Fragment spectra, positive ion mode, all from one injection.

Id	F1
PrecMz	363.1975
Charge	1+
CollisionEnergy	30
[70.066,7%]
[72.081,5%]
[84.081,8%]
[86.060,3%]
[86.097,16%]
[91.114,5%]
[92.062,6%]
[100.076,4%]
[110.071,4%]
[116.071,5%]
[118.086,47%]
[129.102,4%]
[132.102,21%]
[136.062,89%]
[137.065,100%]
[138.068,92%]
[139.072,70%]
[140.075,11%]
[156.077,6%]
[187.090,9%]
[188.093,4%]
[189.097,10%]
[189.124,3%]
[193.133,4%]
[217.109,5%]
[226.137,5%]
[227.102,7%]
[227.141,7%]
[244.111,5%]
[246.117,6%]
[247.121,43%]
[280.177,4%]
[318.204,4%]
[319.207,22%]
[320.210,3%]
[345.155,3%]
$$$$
Low-mass fragments fit 156.077 C6H10N3O2+, 118.086 C5H12NO2+, 116.071 C5H10NO2+, 86.097 C5H12N+, 84.081 C5H10N+, 70.066 C4H8N+. No formula scored well. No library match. Eluted at 4.4 min.

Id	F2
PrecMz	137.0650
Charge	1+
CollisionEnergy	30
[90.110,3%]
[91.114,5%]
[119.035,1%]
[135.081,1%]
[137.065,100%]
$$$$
Composition C5H6N5+; not identified further. The selected precursor is its M+1 isotope peak. Eluted at 4.4 min.

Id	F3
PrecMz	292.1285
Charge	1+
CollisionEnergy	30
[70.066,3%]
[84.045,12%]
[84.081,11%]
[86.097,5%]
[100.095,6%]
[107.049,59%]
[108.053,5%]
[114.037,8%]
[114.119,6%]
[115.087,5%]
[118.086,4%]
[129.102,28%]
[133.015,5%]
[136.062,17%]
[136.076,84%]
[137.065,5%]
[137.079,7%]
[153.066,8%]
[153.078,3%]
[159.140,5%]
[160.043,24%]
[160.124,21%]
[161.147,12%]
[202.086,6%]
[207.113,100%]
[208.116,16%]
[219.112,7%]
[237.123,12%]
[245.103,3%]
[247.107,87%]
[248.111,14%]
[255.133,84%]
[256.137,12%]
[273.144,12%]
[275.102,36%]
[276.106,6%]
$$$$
Ion C14H18N3O4+, likely [M+H]+ of C14H17N3O4; structure open. (p = 0.82). Eluted at 4.4 min.
Ranked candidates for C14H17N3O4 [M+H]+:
NC(=O)CCC1NC(=O)C(Cc2ccc(O)cc2)NC1=O (in silico) 0.16
not listed 0.84
Peak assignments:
84.045 C4H6NO+
84.081 C5H10N+
86.097 C5H12N+
107.049 C7H7O+
115.087 C5H11N2O+
118.086 C5H12NO2+
129.102 C6H13N2O+
136.076 C8H10NO+
153.066 C7H9N2O2+
160.124 C12H16+•
202.086 C12H12NO2+ loss of C2H6N2O2
207.113 C11H15N2O2+ loss of C3H3NO2
219.112 C12H15N2O2+ loss of C2H3NO2
237.123 C12H17N2O3+ loss of C2HNO
247.107 C13H15N2O3+ loss of CH3NO
275.102 C14H15N2O4+ loss of NH3

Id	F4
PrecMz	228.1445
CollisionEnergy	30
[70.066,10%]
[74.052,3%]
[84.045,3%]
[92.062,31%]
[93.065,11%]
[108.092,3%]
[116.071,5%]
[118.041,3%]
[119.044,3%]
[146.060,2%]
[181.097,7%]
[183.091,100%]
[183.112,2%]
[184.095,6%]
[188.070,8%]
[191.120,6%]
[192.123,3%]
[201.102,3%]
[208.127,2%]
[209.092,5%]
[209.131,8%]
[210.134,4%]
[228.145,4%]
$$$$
No formula scored well. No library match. Eluted at 4.5 min.

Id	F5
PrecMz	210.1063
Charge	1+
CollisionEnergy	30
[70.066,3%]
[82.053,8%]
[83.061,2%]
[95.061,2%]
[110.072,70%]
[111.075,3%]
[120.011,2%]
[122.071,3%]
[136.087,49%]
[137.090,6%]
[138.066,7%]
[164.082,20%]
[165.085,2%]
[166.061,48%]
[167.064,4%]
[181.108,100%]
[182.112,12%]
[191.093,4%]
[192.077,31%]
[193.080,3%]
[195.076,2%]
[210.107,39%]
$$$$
Ion C9H13N4O2+, likely [M+H]+ of C9H12N4O2; structure open. The selected precursor is its M+1 isotope peak. (p = 0.80). Eluted at 4.5 min.

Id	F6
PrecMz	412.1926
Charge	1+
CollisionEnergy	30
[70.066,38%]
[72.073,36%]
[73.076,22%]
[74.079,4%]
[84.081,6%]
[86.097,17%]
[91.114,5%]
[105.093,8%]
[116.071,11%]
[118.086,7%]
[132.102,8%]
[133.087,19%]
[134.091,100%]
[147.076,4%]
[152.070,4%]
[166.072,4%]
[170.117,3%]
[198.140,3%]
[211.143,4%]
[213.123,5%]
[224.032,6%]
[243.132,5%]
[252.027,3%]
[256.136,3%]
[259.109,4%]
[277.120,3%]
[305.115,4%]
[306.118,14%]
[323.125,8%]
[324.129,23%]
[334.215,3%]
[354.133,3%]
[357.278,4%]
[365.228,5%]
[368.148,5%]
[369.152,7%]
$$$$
Low-mass fragments fit 118.086 C5H12NO2+, 116.071 C5H10NO2+, 86.097 C5H12N+, 84.081 C5H10N+, 73.076 C3H9N2+, 70.066 C4H8N+. No formula scored well. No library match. Eluted at 4.7 min.

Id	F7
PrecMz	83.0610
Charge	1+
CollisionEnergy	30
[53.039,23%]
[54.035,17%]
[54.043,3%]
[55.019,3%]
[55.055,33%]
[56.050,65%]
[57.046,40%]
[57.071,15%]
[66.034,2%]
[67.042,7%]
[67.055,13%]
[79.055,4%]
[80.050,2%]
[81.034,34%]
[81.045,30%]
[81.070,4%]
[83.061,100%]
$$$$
Losses from the precursor: HCN to 56.050. Low-mass fragments fit 81.045 C4H5N2+, 57.046 C2H5N2+, 56.050 C3H6N+, 55.055 C4H7+, 54.035 C3H4N+, 53.039 C4H5+. No formula scored well. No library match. Eluted at 4.7 min.

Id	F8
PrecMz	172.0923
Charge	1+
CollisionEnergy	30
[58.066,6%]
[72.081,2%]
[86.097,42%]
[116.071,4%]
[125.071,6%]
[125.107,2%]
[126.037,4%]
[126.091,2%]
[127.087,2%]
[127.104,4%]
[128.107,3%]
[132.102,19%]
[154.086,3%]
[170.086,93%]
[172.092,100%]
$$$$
Low-mass fragments fit 86.097 C5H12N+, 58.066 C3H8N+. No formula scored well. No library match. Eluted at 4.7 min.

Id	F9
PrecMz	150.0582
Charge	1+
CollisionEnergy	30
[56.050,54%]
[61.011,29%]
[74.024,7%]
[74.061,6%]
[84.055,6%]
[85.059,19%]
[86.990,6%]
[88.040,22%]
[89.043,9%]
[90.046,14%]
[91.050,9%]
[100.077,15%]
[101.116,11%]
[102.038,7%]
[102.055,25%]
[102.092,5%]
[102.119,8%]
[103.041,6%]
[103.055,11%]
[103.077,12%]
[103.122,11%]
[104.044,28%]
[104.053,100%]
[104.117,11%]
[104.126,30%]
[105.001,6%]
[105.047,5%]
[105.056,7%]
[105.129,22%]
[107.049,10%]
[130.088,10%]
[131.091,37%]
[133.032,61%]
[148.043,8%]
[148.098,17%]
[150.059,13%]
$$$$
Tentatively Methionine, CSCCC(N)C(=O)O (C5H11NO2S, [M+H]+). (p = 0.57). Eluted at 4.7 min.
Ranked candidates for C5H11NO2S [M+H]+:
Methionine, CSCCC(N)C(=O)O 0.57
[(1R)-1-amino-3-methylsulfanylpropyl] formate, CSCCC(N)OC=O 0.04
not listed 0.39
Peak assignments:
56.050 C3H6N+ loss of C2H6O2S
61.011 C2H5S+ loss of C3H7NO2
74.024 C2H4NO2+ loss of C3H8S
74.061 C3H8NO+ loss of C2H4OS
86.990 C3H3OS+ loss of C2H9NO
88.040 C3H6NO2+ loss of C2H6S
102.038 C4H8NS+ loss of CH4O2
102.055 C4H8NO2+ loss of CH4S
102.092 C5H12NO+ loss of OS
104.053 C4H10NS+ loss of CH2O2
105.001 C3H5O2S+ loss of C2H7N
133.032 C5H9O2S+ loss of NH3
150.059 precursor

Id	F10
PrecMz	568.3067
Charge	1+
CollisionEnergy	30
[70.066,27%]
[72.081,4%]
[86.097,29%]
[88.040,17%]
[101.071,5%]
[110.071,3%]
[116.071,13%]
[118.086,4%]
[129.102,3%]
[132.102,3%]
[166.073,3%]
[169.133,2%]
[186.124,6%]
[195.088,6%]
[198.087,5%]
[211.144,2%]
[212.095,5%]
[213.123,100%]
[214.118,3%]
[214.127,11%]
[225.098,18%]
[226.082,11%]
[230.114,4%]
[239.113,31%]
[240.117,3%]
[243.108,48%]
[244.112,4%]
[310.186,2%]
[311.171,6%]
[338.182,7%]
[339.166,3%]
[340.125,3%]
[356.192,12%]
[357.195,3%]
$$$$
Tentatively CCC(C)C(NC(=O)C(CC(N)=O)NC(=O)C(N)CCC(N)=O)C(=O)N1CCCC1C(=O)N1CCCC1C(=O)O or a related isomer (C25H41N7O8, [M+H]+). Class: Polypeptides. (p = 0.52). Eluted at 4.8 min.
Ranked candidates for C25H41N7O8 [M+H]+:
CCC(C)C(NC(=O)C(CC(N)=O)NC(=O)C(N)CCC(N)=O)C(=O)N1CCCC1C(=O)N1CCCC1C(=O)O 0.32
CC(C)CC(NC(=O)C(CC(N)=O)NC(=O)C(N)CCC(N)=O)C(=O)N1CCCC1C(=O)N1CCCC1C(=O)O (in silico) 0.04
not listed 0.64
Peak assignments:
70.066 C4H8N+
86.097 C5H12N+
88.040 C3H6NO2+
101.071 C4H9N2O+
116.071 C5H10NO2+
186.124 C8H16N3O2+
198.087 C8H12N3O3+
213.123 C10H17N2O3+
226.082 C9H12N3O4+
356.192 C15H26N5O5+

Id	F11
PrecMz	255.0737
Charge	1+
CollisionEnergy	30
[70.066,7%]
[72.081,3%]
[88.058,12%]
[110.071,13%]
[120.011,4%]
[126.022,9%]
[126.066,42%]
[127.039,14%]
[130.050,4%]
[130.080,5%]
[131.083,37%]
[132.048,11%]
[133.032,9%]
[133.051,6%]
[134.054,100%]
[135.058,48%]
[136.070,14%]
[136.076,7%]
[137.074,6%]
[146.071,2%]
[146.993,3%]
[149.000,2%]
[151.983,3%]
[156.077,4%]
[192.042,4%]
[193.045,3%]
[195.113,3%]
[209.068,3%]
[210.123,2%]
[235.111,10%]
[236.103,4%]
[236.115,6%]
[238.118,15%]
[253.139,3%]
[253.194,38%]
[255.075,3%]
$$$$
Low-mass fragments fit 133.051 C6H5N4+, 126.066 C5H8N3O+, 110.071 C5H8N3+, 70.066 C4H8N+. No formula scored well. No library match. Eluted at 4.8 min.

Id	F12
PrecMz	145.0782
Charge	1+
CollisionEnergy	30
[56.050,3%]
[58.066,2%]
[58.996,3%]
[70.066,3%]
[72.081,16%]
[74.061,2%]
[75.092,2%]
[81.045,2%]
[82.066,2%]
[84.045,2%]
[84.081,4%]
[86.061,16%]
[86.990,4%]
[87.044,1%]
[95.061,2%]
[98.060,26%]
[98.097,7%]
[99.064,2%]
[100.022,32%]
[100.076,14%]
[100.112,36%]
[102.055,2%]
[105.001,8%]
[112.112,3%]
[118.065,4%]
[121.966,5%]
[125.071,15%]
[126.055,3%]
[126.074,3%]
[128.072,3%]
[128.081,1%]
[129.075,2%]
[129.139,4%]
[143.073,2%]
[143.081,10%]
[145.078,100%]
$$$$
Losses from the precursor: C2H7N to 100.022. Low-mass fragments fit 98.097 C6H12N+, 84.081 C5H10N+, 82.066 C5H8N+, 72.081 C4H10N+, 70.066 C4H8N+. No formula scored well. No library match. Eluted at 4.8 min.

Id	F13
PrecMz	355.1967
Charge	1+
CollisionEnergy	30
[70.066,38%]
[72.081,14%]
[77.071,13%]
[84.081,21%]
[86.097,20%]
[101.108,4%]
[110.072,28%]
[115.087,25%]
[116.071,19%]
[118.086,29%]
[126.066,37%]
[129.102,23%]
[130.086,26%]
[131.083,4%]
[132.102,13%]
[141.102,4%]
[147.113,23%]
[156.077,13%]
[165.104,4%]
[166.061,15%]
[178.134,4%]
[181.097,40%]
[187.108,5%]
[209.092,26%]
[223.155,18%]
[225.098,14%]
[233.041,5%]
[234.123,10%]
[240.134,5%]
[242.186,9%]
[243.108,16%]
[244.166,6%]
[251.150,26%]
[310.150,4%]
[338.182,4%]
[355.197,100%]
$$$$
Best ion formula, uncertain: C16H27N4O5+. (p = 0.84). Eluted at 4.9 min.
Ranked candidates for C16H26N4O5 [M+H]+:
PyroGlu-Pro-Lys, NCCCCC(NC(=O)C1CCCN1C(=O)C1CCC(=O)N1)C(=O)O 0.13
C=CC(=O)NCC(=O)N1CCCC1C(=O)NC(CCCCN)C(=O)O (in silico) 0.03
not listed 0.84
Peak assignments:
70.066 C4H8N+
72.081 C4H10N+
77.071 C2H9N2O+
84.081 C5H10N+
86.097 C5H12N+
101.108 C5H13N2+
110.072 C5H8N3+
115.087 C5H11N2O+
116.071 C5H10NO2+
118.086 C5H12NO2+
126.066 C5H8N3O+
129.102 C6H13N2O+
130.086 C6H12NO2+
131.083 C5H11N2O2+
132.102 C6H14NO2+
141.102 C7H13N2O+
147.113 C6H15N2O2+
156.077 C6H10N3O2+
166.061 C7H8N3O2+
178.134 C10H16N3+
181.097 C9H13N2O2+
187.108 C8H15N2O3+
209.092 C10H13N2O3+
223.155 C11H19N4O+
225.098 C9H13N4O3+
234.123 C12H16N3O2+
240.134 C11H18N3O3+
242.186 C12H24N3O2+
243.108 C9H15N4O4+
244.166 C11H22N3O3+
251.150 C12H19N4O2+
355.197 precursor

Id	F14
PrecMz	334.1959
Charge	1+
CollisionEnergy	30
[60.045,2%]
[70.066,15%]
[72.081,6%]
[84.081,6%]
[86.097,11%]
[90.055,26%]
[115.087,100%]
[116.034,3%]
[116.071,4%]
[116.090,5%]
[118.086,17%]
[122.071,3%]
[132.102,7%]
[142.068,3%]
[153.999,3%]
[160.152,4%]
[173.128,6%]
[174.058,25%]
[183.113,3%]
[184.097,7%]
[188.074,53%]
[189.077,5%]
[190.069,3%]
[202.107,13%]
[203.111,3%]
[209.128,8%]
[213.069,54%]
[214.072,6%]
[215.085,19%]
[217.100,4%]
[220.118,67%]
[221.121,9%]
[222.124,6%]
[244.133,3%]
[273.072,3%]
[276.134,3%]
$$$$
Low-mass fragments fit 118.086 C5H12NO2+, 115.087 C5H11N2O+, 90.055 C3H8NO2+, 86.097 C5H12N+, 84.081 C5H10N+, 72.081 C4H10N+, 70.066 C4H8N+. No formula scored well. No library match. Eluted at 4.9 min.

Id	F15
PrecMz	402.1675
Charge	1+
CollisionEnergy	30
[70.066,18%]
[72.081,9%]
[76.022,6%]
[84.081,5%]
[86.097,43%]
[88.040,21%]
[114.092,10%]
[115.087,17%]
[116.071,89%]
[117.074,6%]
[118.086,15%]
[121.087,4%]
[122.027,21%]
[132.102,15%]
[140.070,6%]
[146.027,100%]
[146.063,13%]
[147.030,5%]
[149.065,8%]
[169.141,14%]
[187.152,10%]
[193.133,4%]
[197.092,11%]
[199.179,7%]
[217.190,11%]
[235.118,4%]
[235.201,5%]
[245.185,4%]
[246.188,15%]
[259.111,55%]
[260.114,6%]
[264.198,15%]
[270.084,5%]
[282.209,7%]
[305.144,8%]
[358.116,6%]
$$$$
Low-mass fragments fit 118.086 C5H12NO2+, 116.071 C5H10NO2+, 115.087 C5H11N2O+, 114.092 C6H12NO+, 88.040 C3H6NO2+, 86.097 C5H12N+, 84.081 C5H10N+, 72.081 C4H10N+, 70.066 C4H8N+. No formula scored well. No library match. Eluted at 4.9 min.

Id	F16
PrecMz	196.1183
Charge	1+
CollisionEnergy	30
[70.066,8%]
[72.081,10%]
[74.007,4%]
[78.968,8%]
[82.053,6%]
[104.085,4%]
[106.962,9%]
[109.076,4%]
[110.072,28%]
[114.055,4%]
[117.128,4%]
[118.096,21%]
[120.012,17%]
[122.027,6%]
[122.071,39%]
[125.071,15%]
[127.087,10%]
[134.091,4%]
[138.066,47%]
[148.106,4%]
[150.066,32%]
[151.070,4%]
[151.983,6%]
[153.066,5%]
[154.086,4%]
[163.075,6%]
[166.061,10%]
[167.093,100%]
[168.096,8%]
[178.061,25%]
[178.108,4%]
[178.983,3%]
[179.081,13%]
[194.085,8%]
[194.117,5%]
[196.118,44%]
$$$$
Low-mass fragments fit 138.066 C6H8N3O+, 122.071 C6H8N3+, 72.081 C4H10N+. Candidate ion formulas, none certain: C8H14N5O+ (score 0.34, explains 63%). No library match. The spectrum may be mixed. Eluted at 4.9 min.

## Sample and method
Source: Mus musculus gut microbiota
Acquired on: Thermo Q Exactive Orbitrap
Sample: method: HILIC positive mode; dose: 4 g/L; treatment: 13C-inulin; time: 24 h; material: culture medium of fecal microbiota; chromatography: HILIC; SeQuant ZIC-HILIC (150 x 2.1mm, 5um)
Dataset: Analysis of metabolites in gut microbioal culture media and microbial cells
